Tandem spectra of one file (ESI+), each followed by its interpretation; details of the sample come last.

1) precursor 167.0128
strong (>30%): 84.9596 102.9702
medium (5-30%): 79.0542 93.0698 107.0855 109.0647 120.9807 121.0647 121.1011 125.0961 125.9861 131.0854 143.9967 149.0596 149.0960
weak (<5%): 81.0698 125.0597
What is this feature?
Reads as calcium adduct ion (CaC5H7N2O2+). Confidence 0.54. RT 159 s.

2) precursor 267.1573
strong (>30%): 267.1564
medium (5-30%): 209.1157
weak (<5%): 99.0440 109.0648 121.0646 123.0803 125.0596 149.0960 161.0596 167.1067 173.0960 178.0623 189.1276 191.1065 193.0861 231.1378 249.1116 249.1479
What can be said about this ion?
Tentative composition C13H24NaO4+. The call may need more than this one scan. RT 160 s.

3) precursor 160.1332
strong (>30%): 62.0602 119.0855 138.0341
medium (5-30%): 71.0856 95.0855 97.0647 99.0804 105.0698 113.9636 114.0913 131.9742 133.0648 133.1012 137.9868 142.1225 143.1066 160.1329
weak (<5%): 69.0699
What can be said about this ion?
The ion is C8H18NO2+. Some main peaks are unassigned, so the spectrum may be mixed. RT 155 s.

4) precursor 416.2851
strong (>30%): 89.0596 [C4H9O2+] 133.0858 [C6H13O3+] 177.1120 [C8H17O4+] 371.2270 [C16H35O9+ loss of C2H7N] 416.2848 [C18H42NO9+ precursor]
medium (5-30%): 221.1384 [C10H21O5+] 283.1750 [C12H27O7+] 327.2010 [C14H31O8+ loss of C4H11NO] 372.2306
weak (<5%): 87.0439 [C4H7O2+]
What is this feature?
Likely formula C18H38O9 ([M+NH4]+, ion C18H42NO9+). Class: Organooxygen compounds. Confidence 0.84. RT 156 s.
Possible structures for C18H38O9 [M+NH4]+ (probability): 41% 3,6,9,12,15,18,21,24-octaoxahexacosan-1-ol, CCOCCOCCOCCOCCOCCOCCOCCOCCO | 59% something else

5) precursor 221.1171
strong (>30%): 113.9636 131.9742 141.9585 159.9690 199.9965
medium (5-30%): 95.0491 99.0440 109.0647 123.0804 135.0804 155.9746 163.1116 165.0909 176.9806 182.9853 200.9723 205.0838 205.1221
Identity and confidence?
Tentative composition C13H17O3+. A better scan would help confirm this. Some main peaks are unassigned, so the spectrum may be mixed. RT 157 s.

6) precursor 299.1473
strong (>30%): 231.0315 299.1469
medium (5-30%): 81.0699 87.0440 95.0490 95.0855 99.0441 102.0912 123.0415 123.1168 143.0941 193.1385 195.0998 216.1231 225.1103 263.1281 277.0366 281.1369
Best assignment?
Precursor loses H2O to 281.1369. By mass alone: 123.1168 C9H15+, 102.0912 C5H12NO+, 99.0441 C5H7O2+, 95.0855 C7H11+, 95.0490 C6H7O+, 87.0440 C4H7O2+, 81.0699 C6H9+. No formula scored well. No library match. RT 152 s.

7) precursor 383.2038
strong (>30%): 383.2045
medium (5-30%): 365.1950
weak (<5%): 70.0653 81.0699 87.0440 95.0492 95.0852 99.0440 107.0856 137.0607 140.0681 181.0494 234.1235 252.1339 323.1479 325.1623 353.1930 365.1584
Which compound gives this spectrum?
Precursor loses CH2O to 353.1930. By mass alone: 107.0856 C8H11+, 99.0440 C5H7O2+, 95.0852 C7H11+, 95.0492 C6H7O+, 87.0440 C4H7O2+, 81.0699 C6H9+, 70.0653 C4H8N+. No formula scored well. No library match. RT 153 s.

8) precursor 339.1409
strong (>30%): 339.1407 [C15H24NaO7+ precursor]
medium (5-30%): 209.1640 321.1312 [C15H22NaO6+ loss of H2O] 322.2480
weak (<5%): 96.0806 99.0439 [C5H7O2+] 109.0647 [C7H9O+] 151.0390 [C8H7O3+] 181.0493 [C9H9O4+] 223.0930 [C10H16NaO4+] 227.1744 235.0943 [C11H16NaO4+] 249.1114 [C14H17O4+ loss of CH7NaO3] 249.1458 [C13H22NaO3+ loss of C2H2O4] 279.1563 281.0998 [C12H18NaO6+ loss of C3H6O] 281.1357 [C13H22NaO5+ loss of C2H2O2] 321.1682
Annotation?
Likely formula C15H24O7 ([M+Na]+, ion C15H24NaO7+). Confidence 0.96. RT 153 s.

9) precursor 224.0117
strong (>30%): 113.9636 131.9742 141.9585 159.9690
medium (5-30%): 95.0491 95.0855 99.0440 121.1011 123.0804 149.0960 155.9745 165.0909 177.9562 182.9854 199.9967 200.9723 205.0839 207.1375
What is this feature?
Reads as iron adduct ion (FeC7H10N3O2+). Confidence 0.86. RT 155 s.

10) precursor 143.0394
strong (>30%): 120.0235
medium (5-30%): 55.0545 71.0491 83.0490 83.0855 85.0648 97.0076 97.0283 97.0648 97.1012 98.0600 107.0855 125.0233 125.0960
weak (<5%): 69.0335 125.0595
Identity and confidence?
By mass alone: 98.0600 C5H8NO+, 97.0648 C6H9O+, 83.0490 C5H7O+, 71.0491 C4H7O+. No formula scored well. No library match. RT 158 s.

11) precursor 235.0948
strong (>30%): 235.0944 [C11H16NaO4+ precursor]
medium (5-30%): 95.0490 [C6H7O+] 109.0648 [C7H9O+] 173.0595 175.0752 [C11H11O2+ loss of H5NaO2] 175.1114 193.9301 195.0874 211.9410 212.9642 217.0850 217.1216
weak (<5%): 95.0858 [C7H11+] 99.0440 [C5H7O2+] 135.0803 [C9H11O+] 161.0597 [C10H9O2+ loss of CH7NaO2] 177.0905 [C11H13O2+ loss of H3NaO2] 187.0756
What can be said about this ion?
Tentative composition C11H16NaO4+. This ion alone may not settle the call. Confidence 0.86. RT 158 s.

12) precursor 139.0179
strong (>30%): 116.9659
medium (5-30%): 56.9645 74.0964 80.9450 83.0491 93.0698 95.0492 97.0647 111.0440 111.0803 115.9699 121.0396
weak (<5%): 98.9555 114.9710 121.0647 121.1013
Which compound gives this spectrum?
No formula scored well. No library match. RT 152 s.

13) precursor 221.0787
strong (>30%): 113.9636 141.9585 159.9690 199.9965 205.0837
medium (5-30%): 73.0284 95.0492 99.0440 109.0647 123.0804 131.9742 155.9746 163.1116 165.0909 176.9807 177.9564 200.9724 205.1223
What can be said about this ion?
Tentative composition C10H14NaO4+. A better scan would help confirm this. Some main peaks are unassigned, so the spectrum may be mixed. RT 152 s.

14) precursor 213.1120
strong (>30%): 88.0756 107.0490 [C7H7O+] 107.0854 [C8H11+] 135.0803 [C9H11O+ loss of C2H6O3] 137.0959 [C9H13O+ loss of C2H4O3] 139.0389 [C7H7O3+ loss of C4H10O] 149.0959 [C10H13O+ loss of CH2O2 + H2O] 149.9403 153.0908 [C9H13O2+ loss of C2H4O2] 163.0752 [C10H11O2+ loss of CH6O2] 167.0702 [C9H11O3+ loss of C2H6O] 167.1064 [C10H15O2+ loss of CH2O2] 177.0909 [C11H13O2+ loss of 2 H2O] 195.1021 [C11H15O3+ loss of H2O] 195.1379
medium (5-30%): 93.0698 [C7H9+] 99.0440 [C5H7O2+] 155.0701 [C8H11O3+ loss of C3H6O]
What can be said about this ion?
Tentative composition C11H17O4+. Confidence 0.81. RT 157 s.

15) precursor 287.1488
strong (>30%): 113.0596 [C6H9O2+] 163.0752 167.0702 [C9H11O3+] 213.1120 [C11H17O4+ loss of C3H6O2]
medium (5-30%): 69.0335 [C4H5O+] 107.0491 [C7H7O+] 135.0803 [C9H11O+] 172.0603 175.0500 193.0609 195.1015 [C11H15O3+ loss of C3H8O3] 207.0764 207.1374 [C13H19O2+ loss of CH4O4] 211.0968 [C11H15O4+ loss of C3H8O2] 225.0870
weak (<5%): 99.0441 [C5H7O2+] 287.1474 [C14H23O6+ precursor]
Which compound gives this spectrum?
Tentative composition C14H23O6+. Confidence 0.64. RT 158 s.
Possible structures for C14H22O6 [M+H]+ (probability): 11% C=C(C)C(=O)OCCOCCOCCOC(=O)C(=C)C | 89% something else

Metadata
Source given for the study: built environment
Acquired on: Q Exactive
Run details: extract: 50% ethanol; material: wood surface swab; surface location: couch_Rarmrest; method: C18 positive ESI Q Exactive Plus; setting: teaching building
Data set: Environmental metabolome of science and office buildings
